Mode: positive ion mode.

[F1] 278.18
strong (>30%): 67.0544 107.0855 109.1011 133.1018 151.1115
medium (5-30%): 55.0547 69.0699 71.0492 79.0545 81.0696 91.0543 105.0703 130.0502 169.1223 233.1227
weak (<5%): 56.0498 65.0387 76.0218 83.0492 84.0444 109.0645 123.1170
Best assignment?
Fragments with one fitting formula: 71.0492 C4H7O+, 69.0699 C5H9+, 67.0544 C5H7+, 55.0547 C4H7+. Elutes at 247 s.

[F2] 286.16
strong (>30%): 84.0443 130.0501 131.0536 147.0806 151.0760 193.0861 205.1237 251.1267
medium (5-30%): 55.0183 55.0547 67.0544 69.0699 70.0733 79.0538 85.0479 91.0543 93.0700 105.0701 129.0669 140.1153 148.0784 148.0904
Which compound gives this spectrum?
Fragments with one fitting formula: 151.0760 C9H11O2+, 105.0701 C8H9+, 93.0700 C7H9+, 91.0543 C7H7+, 84.0443 C4H6NO+, 79.0538 C6H7+, 69.0699 C5H9+, 67.0544 C5H7+, 55.0547 C4H7+, 55.0183 C3H3O+. Elutes at 247 s.

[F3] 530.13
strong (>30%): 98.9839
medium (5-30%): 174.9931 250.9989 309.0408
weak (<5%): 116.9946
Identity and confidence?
Unassigned. Elutes at 247 s.

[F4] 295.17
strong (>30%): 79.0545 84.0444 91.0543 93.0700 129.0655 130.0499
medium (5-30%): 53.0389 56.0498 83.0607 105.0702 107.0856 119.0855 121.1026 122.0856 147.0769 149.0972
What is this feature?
Fragments with one fitting formula: 147.0769 C5H11N2O3+, 119.0855 C9H11+, 107.0856 C8H11+, 105.0702 C8H9+, 93.0700 C7H9+, 91.0543 C7H7+, 84.0444 C4H6NO+, 83.0607 C4H7N2+, 79.0545 C6H7+, 56.0498 C3H6N+, 53.0389 C4H5+. Elutes at 247 s.

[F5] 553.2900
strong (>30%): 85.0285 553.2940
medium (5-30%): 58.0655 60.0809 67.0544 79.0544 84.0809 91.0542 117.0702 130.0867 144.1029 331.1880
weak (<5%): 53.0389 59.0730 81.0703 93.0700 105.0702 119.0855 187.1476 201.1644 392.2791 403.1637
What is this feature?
Fragments with one fitting formula: 130.0867 C6H12NO2+, 117.0702 C9H9+, 91.0542 C7H7+, 85.0285 C4H5O2+, 84.0809 C5H10N+, 79.0544 C6H7+, 67.0544 C5H7+, 60.0809 C3H10N+, 58.0655 C3H8N+. Elutes at 248 s.

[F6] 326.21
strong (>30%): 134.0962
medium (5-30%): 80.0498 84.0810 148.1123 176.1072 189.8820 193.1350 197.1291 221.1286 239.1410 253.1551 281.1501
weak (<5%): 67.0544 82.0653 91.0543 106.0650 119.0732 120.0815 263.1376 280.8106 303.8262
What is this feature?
Fragments with one fitting formula: 148.1123 C10H14N+, 134.0962 C9H12N+, 84.0810 C5H10N+, 80.0498 C5H6N+. Elutes at 250 s.

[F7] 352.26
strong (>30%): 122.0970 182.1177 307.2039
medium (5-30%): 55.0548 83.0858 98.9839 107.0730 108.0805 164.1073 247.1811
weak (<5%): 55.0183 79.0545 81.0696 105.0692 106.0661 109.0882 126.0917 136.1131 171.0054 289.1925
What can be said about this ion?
Fragments with one fitting formula: 164.1073 C10H14NO+, 122.0970 C8H12N+, 108.0805 C7H10N+, 83.0858 C6H11+, 55.0548 C4H7+. Elutes at 251 s.

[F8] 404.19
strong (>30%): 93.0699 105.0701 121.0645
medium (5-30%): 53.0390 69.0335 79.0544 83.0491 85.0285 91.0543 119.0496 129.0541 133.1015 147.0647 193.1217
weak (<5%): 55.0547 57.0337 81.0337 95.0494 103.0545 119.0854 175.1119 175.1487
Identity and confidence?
Fragments with one fitting formula: 133.1015 C10H13+, 121.0645 C8H9O+, 105.0701 C8H9+, 93.0699 C7H9+, 91.0543 C7H7+, 85.0285 C4H5O2+, 83.0491 C5H7O+, 79.0544 C6H7+, 69.0335 C4H5O+, 53.0390 C4H5+. Elutes at 252 s.

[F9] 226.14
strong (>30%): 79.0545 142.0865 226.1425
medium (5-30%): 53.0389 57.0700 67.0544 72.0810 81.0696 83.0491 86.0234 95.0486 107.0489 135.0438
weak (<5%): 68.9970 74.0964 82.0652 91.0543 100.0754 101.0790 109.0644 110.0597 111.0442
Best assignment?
Fragments with one fitting formula: 100.0754 C5H10NO+, 74.0964 C4H12N+, 72.0810 C4H10N+, 57.0700 C4H9+. Elutes at 254 s.

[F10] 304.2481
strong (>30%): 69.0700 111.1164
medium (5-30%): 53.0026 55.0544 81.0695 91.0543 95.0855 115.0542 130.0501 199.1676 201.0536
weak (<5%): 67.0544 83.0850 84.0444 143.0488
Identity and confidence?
Fragments with one fitting formula: 111.1164 C8H15+, 95.0855 C7H11+, 91.0543 C7H7+, 81.0695 C6H9+, 69.0700 C5H9+, 55.0544 C4H7+. Elutes at 255 s.

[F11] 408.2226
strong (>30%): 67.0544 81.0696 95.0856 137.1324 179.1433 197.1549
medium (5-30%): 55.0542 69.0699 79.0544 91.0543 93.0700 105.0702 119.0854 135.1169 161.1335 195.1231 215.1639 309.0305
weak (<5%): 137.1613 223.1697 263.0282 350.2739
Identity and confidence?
Fragments with one fitting formula: 137.1324 C10H17+, 135.1169 C10H15+, 119.0854 C9H11+, 105.0702 C8H9+, 95.0856 C7H11+, 93.0700 C7H9+, 91.0543 C7H7+, 81.0696 C6H9+, 79.0544 C6H7+, 69.0699 C5H9+, 67.0544 C5H7+, 55.0542 C4H7+. Elutes at 255 s.

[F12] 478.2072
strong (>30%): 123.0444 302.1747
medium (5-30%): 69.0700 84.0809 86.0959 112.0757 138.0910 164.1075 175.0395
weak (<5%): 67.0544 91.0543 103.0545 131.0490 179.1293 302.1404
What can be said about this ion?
Fragments with one fitting formula: 164.1075 C10H14NO+, 138.0910 C8H12NO+, 123.0444 C7H7O2+, 112.0757 C6H10NO+, 86.0959 C5H12N+, 84.0809 C5H10N+, 69.0700 C5H9+. Elutes at 255 s.

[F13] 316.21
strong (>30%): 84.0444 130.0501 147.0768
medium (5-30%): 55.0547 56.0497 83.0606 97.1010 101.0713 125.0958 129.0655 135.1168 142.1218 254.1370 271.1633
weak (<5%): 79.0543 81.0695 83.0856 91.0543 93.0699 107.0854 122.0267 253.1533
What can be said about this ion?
Fragments with one fitting formula: 135.1168 C10H15+, 125.0958 C8H13O+, 101.0713 C4H9N2O+, 97.1010 C7H13+, 84.0444 C4H6NO+, 83.0606 C4H7N2+, 56.0497 C3H6N+, 55.0547 C4H7+. Elutes at 256 s.

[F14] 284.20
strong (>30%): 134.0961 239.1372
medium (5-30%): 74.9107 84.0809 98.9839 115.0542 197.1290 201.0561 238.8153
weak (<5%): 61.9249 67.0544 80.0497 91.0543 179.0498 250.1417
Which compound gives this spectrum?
Fragments with one fitting formula: 134.0961 C9H12N+, 115.0542 C9H7+, 84.0809 C5H10N+. Elutes at 256 s.

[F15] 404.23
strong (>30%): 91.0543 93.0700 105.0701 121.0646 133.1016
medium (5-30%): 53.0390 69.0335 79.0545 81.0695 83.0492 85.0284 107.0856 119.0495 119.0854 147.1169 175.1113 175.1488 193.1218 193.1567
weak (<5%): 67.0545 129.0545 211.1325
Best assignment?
Fragments with one fitting formula: 147.1169 C11H15+, 133.1016 C10H13+, 121.0646 C8H9O+, 119.0854 C9H11+, 107.0856 C8H11+, 105.0701 C8H9+, 93.0700 C7H9+, 91.0543 C7H7+, 85.0284 C4H5O2+, 83.0492 C5H7O+, 81.0695 C6H9+, 79.0545 C6H7+, 69.0335 C4H5O+, 53.0390 C4H5+. Elutes at 257 s.

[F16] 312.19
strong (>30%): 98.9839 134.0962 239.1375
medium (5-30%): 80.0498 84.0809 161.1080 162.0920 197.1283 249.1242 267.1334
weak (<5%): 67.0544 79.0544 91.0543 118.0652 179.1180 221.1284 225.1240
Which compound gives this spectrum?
Fragments with one fitting formula: 134.0962 C9H12N+, 84.0809 C5H10N+, 80.0498 C5H6N+. Elutes at 258 s.

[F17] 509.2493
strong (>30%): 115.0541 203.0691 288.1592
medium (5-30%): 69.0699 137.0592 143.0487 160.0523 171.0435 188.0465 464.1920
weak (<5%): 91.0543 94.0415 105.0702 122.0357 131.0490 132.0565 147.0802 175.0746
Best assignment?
Fragments with one fitting formula: 115.0541 C9H7+, 69.0699 C5H9+. Elutes at 258 s.

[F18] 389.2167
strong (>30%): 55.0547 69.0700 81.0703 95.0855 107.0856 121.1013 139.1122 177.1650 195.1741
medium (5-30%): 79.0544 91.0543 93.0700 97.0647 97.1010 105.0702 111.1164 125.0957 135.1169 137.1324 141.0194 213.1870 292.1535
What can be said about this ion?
Fragments with one fitting formula: 139.1122 C9H15O+, 137.1324 C10H17+, 135.1169 C10H15+, 125.0957 C8H13O+, 121.1013 C9H13+, 111.1164 C8H15+, 107.0856 C8H11+, 105.0702 C8H9+, 97.1010 C7H13+, 97.0647 C6H9O+, 95.0855 C7H11+, 93.0700 C7H9+, 91.0543 C7H7+, 81.0703 C6H9+, 79.0544 C6H7+, 69.0700 C5H9+, 55.0547 C4H7+. Elutes at 258 s.

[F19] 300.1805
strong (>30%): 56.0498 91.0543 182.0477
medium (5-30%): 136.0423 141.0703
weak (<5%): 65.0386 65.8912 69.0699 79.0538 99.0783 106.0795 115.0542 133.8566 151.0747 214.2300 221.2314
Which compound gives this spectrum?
Fragments with one fitting formula: 91.0543 C7H7+, 56.0498 C3H6N+. Elutes at 258 s.

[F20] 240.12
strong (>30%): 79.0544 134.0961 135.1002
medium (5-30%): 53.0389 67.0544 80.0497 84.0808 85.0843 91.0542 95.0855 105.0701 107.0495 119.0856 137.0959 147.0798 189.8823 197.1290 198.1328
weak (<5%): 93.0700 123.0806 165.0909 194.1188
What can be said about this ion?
Fragments with one fitting formula: 95.0855 C7H11+, 84.0808 C5H10N+, 67.0544 C5H7+, 53.0389 C4H5+. Elutes at 258 s.

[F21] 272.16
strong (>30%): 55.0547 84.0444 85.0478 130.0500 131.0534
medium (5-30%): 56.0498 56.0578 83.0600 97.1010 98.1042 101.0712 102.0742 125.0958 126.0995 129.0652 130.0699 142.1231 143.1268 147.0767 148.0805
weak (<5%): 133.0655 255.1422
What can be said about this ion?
Fragments with one fitting formula: 147.0767 C5H11N2O3+, 142.1231 C8H16NO+, 130.0500 C5H8NO3+, 125.0958 C8H13O+, 101.0712 C4H9N2O+, 97.1010 C7H13+, 84.0444 C4H6NO+, 83.0600 C4H7N2+, 56.0498 C3H6N+, 55.0547 C4H7+. Elutes at 259 s.

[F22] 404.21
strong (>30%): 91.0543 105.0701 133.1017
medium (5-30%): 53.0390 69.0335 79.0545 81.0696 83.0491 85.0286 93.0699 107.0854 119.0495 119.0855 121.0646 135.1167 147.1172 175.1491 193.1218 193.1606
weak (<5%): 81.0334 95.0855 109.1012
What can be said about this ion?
Fragments with one fitting formula: 147.1172 C11H15+, 135.1167 C10H15+, 133.1017 C10H13+, 121.0646 C8H9O+, 119.0855 C9H11+, 107.0854 C8H11+, 105.0701 C8H9+, 93.0699 C7H9+, 91.0543 C7H7+, 85.0286 C4H5O2+, 83.0491 C5H7O+, 81.0696 C6H9+, 79.0545 C6H7+, 69.0335 C4H5O+, 53.0390 C4H5+. Elutes at 259 s.

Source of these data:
Organism or sample type: Homo sapiens
Acquired on: Q Exactive
Preparation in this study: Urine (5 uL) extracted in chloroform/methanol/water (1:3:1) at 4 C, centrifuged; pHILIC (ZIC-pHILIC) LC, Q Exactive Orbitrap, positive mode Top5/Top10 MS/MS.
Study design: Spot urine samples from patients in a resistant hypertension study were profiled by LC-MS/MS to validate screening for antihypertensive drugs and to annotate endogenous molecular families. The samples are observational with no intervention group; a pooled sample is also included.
This injection: material: urine; extract: chloroform/methanol/water (1:3:1); smoking: ExSmoker; clinical group: resistant hypertension patients; method: pHILIC, Q Exactive, positive mode MS/MS
Study: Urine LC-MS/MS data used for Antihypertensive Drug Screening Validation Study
